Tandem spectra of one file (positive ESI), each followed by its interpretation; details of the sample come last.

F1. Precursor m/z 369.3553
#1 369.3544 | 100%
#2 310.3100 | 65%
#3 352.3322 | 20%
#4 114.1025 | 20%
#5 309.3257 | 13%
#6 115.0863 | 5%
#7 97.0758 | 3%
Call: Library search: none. No formula scored well. Fragments with one fitting formula: 115.0863 C5H11N2O+, 114.1025 C5H12N3+. tR 303 s.

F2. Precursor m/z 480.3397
#1 480.3395 | 100% [C24H47N3NaO5+ precursor]
#2 137.0685 | 44% [C5H10N2NaO+]
#3 366.2622 | 41%
#4 463.3146 | 7% [C24H44N2NaO5+ (loss of NH3)]
#5 79.8769 | 5%
Call: Tentative composition C24H47N3NaO5+. tR 266 s.

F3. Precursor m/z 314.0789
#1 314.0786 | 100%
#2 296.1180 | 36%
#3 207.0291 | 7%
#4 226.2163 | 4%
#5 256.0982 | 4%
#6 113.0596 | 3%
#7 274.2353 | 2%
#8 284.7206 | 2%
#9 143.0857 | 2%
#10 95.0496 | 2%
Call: Ion formula C18H13NNaO3+; adduct and structure open. Another ion of the same compound would help confirm this. tR 192 s.

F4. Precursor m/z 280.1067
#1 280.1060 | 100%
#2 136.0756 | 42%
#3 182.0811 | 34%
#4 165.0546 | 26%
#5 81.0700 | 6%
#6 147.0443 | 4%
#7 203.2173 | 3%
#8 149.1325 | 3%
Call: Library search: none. No formula scored well. Fragments with one fitting formula: 136.0756 C8H10NO+, 81.0700 C6H9+. tR 187 s.

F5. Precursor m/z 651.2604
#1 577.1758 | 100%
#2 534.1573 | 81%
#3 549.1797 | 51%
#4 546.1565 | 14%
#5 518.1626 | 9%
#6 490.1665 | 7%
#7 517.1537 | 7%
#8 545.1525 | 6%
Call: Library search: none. Candidate ion formulas, none certain: C27H43N2O16+ (score 0.15, explains 80%). tR 207 s.

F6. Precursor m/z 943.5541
#1 201.0731 | 100% [C7H14NaO5+]
#2 85.0285 | 58% [C4H5O2+]
#3 943.5419 | 43%
#4 765.4738 | 28% [C40H70NaO12+]
#5 707.4206 | 25%
#6 587.3864 | 22% [C40H52NaO2+]
#7 157.1009 | 19% [C12H13+]
#8 145.1010 | 16% [C11H13+]
#9 119.0854 | 16% [C9H11+]
#10 159.1170 | 14% [C12H15+]
#11 133.1008 | 14% [C10H13+]
#12 93.0700 | 11% [C7H9+]
#13 105.0700 | 11% [C8H9+]
#14 95.0491 | 9% [C6H7O+]
#15 107.0854 | 9% [C8H11+]
#16 481.3067 | 9% [C32H42NaO2+]
#17 169.1012 | 8% [C13H13+]
#18 143.0851 | 8% [C11H11+]
Call: C54H80NaO12+; most likely C27H40O6 as [2M+Na]+. No structure assigned. Another ion of the same compound would help confirm this. tR 362 s.

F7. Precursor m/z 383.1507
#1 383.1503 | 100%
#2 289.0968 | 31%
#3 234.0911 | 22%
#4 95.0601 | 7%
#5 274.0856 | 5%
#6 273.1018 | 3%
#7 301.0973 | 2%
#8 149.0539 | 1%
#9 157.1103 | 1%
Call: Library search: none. Candidate ion formulas, none certain: C23H19N4O2+ (score 0.42, explains 94%). Fragments with one fitting formula: 95.0601 C5H7N2+. tR 147 s.

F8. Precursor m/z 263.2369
#1 263.2369 | 100% [C18H31O+ precursor]
#2 245.2261 | 74% [C18H29+ (loss of H2O)]
#3 81.0700 | 55% [C6H9+]
#4 95.0855 | 46% [C7H11+]
#5 109.1010 | 30% [C8H13+]
#6 123.1169 | 28% [C9H15+]
#7 133.1014 | 22% [C10H13+]
#8 121.1013 | 22% [C9H13+]
#9 161.1325 | 20% [C12H17+]
#10 93.0697 | 20% [C7H9+]
#11 175.1480 | 18% [C13H19+ (loss of C5H12O)]
#12 119.0856 | 18% [C9H11+]
#13 147.1168 | 18% [C11H15+]
#14 149.1326 | 17% [C11H17+]
#15 179.1796 | 15% [C13H23+ (loss of C5H8O)]
#16 135.1168 | 15% [C10H15+]
#17 107.0857 | 13% [C8H11+]
#18 105.0699 | 13% [C8H9+]
Call: Ion formula C18H31O+; adduct and structure open. Class: Fatty Acyls. tR 323 s.

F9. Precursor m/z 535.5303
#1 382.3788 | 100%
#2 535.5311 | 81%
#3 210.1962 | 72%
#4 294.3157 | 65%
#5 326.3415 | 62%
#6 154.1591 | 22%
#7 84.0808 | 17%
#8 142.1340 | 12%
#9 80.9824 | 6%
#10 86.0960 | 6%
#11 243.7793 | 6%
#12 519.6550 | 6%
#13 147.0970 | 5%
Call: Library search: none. Candidate ion formulas, none certain: C33H67N4O+ (score 0.62, explains 84%). If right, neutral C33H66N4O, [M+H]+. If C33H67N4O+: peaks explained: 382.3788 C23H48N3O+, 326.3415 C21H44NO+, 294.3157 C20H40N+, 210.1962 C12H24N3+, 154.1591 C10H20N+, 142.1340 C7H16N3+, 86.0960 C5H12N+, 84.0808 C5H10N+. tR 332 s.

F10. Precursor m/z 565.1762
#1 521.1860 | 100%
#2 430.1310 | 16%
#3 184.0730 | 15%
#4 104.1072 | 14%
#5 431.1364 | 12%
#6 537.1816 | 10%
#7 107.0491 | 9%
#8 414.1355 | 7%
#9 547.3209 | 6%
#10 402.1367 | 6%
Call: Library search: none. No formula scored well. Losses from the precursor: CO2 to 521.1860. Fragments with one fitting formula: 107.0491 C7H7O+, 104.1072 C5H14NO+. tR 233 s.

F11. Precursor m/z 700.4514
#1 517.3856 | 100% [C30H54NaO5+]
#2 146.9817 | 55% [C2H5NaO4P+]
#3 641.3817 | 32%
#4 86.0965 | 25% [C5H12N+]
#5 700.4517 | 23% [C35H68NNaO9P+ precursor]
#6 692.6453 | 7%
#7 93.0700 | 6% [C7H9+]
#8 495.4045 | 6% [C30H55O5+]
#9 372.0114 | 6%
#10 403.3216 | 6% [C26H43O3+]
#11 76.1095 | 5%
#12 137.0286 | 5%
Call: Likely the lipid PC 27:1;O (C35H68NO9P, [M+Na]+). tR 341 s.

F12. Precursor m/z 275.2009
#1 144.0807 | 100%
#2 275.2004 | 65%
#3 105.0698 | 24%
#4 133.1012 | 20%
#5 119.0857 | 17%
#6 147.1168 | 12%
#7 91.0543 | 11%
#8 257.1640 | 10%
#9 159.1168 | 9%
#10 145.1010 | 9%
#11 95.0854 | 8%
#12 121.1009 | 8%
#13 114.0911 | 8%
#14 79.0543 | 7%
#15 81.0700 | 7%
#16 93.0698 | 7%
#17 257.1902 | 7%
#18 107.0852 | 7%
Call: Ion formula C18H27O2+; adduct and structure open. May be an in-source fragment. tR 207 s.

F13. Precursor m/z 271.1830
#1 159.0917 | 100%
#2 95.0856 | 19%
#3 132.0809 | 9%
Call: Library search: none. No formula scored well. Fragments with one fitting formula: 95.0856 C7H11+. tR 228 s.

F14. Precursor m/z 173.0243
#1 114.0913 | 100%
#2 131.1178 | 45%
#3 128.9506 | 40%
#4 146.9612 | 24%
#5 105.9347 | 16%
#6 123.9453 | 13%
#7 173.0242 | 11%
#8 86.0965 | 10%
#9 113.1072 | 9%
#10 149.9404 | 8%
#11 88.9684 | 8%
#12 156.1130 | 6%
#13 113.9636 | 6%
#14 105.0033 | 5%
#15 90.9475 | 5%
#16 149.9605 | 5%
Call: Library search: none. No formula scored well. tR 27 s.

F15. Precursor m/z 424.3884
#1 424.3881 | 100% [C25H50N3O2+ precursor]
#2 100.0756 | 61% [C5H10NO+]
#3 308.2949 | 12% [C20H38NO+]
#4 407.4007 | 11%
#5 90.9768 | 8%
#6 220.9329 | 7%
#7 294.2794 | 6% [C19H36NO+]
#8 109.1376 | 4%
#9 221.2453 | 4%
#10 171.1508 | 4%
#11 114.0910 | 4% [C6H12NO+]
Call: C25H50N3O2+; most likely C25H49N3O2 as [M+H]+. No structure assigned. tR 273 s.
Ranked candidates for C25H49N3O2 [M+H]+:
  0.15 CCCCCCC=CCCCCCCCC(=O)NCCCCNCCCNC(C)=O (in silico)
  0.85 other

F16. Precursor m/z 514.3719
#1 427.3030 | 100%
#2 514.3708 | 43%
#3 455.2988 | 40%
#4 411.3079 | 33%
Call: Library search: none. Candidate ion formulas, none certain: C26H53NNaO7+ (score 0.16, explains 70%). Losses from the precursor: C3H9N to 455.2988. tR 219 s.

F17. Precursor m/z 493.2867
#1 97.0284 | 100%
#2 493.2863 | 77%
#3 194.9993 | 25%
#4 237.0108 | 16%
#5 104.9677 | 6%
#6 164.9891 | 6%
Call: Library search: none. Candidate ion formulas, none certain: C21H41N4O9+ (score 0.10, explains 71%). Fragments with one fitting formula: 97.0284 C5H5O2+. tR 346 s.

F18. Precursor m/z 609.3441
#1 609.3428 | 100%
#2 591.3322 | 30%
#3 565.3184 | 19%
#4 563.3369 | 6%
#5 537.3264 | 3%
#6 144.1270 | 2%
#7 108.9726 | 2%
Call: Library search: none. No formula scored well. Losses from the precursor: H2O to 591.3322, CH2O2 to 563.3369. tR 403 s.

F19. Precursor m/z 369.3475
#1 114.0913 | 100% [C6H12NO+]
#2 131.1178 | 91% [C6H15N2O+]
#3 369.3473 | 33% [C22H45N2O2+ precursor]
#4 310.3102 | 16% [C20H40NO+ (loss of C2H5NO)]
#5 327.3383 | 6%
#6 113.1072 | 5% [C6H13N2+]
Call: [M+H]+ of C22H44N2O2; a weak lead is CCCCCCCCCCCCCCCC(=O)NCCCCNC(C)=O or something close to it. The candidate was generated in silico. Class: Carboximidic acids and derivatives. tR 360 s.
Ranked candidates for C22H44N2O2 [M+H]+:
  0.79 CCCCCCCCCCCCCCCC(=O)NCCCCNC(C)=O (in silico)
  0.21 other

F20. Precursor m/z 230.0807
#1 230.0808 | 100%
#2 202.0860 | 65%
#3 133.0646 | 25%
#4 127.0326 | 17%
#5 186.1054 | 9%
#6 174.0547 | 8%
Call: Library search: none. Candidate ion formulas, none certain: C13H12NO3+ (score 0.57, explains 65%). If right, neutral C13H11NO3, [M+H]+. If C13H12NO3+: fragment formulas: 202.0860 C12H12NO2+, 174.0547 C10H8NO2+, 133.0646 C9H9O+. Losses from the precursor: CO to 202.0860. tR 160 s.

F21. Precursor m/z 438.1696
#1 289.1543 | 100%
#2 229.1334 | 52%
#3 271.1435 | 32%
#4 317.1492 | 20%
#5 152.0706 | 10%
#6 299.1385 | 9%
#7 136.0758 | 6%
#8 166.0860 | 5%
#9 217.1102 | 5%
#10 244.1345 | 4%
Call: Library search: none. Candidate ion formulas, none certain: C20H28N3O6S+ (score 0.47, explains 89%). Fragments with one fitting formula: 152.0706 C8H10NO2+, 136.0758 C8H10NO+. tR 157 s.

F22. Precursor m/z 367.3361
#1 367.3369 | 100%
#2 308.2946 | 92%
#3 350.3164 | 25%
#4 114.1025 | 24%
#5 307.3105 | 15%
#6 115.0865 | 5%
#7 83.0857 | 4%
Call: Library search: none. No formula scored well. Fragments with one fitting formula: 115.0865 C5H11N2O+, 114.1025 C5H12N3+. tR 282 s.

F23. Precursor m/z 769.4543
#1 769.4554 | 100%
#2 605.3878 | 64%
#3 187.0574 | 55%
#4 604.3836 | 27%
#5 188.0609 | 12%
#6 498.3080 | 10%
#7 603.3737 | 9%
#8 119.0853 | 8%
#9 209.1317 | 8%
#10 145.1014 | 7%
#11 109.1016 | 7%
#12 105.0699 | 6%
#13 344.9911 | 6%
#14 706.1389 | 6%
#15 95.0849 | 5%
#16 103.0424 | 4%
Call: Tentative composition C46H64NaO8+. The selected precursor is its M+2 isotope peak. tR 386 s.

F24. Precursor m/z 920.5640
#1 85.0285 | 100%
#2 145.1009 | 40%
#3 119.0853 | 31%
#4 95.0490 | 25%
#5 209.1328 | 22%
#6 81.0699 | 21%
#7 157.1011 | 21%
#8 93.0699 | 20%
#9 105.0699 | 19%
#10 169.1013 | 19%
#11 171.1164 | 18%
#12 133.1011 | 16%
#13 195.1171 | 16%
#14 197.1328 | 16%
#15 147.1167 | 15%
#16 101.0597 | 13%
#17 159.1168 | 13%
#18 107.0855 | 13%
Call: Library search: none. No formula scored well. Fragments with one fitting formula: 171.1164 C13H15+, 169.1013 C13H13+, 159.1168 C12H15+, 157.1011 C12H13+, 147.1167 C11H15+, 145.1009 C11H13+, 133.1011 C10H13+, 119.0853 C9H11+, 107.0855 C8H11+, 105.0699 C8H9+, 101.0597 C5H9O2+, 95.0490 C6H7O+, 93.0699 C7H9+, 85.0285 C4H5O2+, 81.0699 C6H9+. tR 362 s.

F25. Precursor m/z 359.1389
#1 359.1389 | 100% [C22H19N2O3+ precursor]
#2 289.0970 | 19% [C18H13N2O2+ (loss of C4H6O)]
#3 316.1207 | 16% [C20H16N2O2+•]
#4 288.1263 | 10% [C19H16N2O+•]
#5 260.0949 | 5% [C17H12N2O+•]
#6 274.0856 | 4% [C18H12NO2+ (loss of C4H7NO)]
#7 317.1278 | 3% [C20H17N2O2+ (loss of C2H2O)]
#8 246.0909 | 3% [C17H12NO+]
#9 290.0820 | 3% [C18H12NO3+ (loss of C4H7N)]
#10 299.0930 | 3% [C20H13NO2+•]
#11 277.1002 | 2%
#12 111.1163 | 2%
Call: Tentative composition C22H19N2O3+. tR 197 s.

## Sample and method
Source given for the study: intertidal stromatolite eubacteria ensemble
MS platform: Q Exactive
Preparation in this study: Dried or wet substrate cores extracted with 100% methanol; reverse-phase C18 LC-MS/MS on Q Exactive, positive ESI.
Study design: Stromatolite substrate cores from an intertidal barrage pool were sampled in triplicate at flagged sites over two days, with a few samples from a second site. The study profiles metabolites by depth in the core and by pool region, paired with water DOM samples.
Core depth: middle
Extract: methanol (100%)
Time: day 2
Material: stromatolite substrate core
Method: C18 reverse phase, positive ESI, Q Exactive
Setting: Middle of pool
Title: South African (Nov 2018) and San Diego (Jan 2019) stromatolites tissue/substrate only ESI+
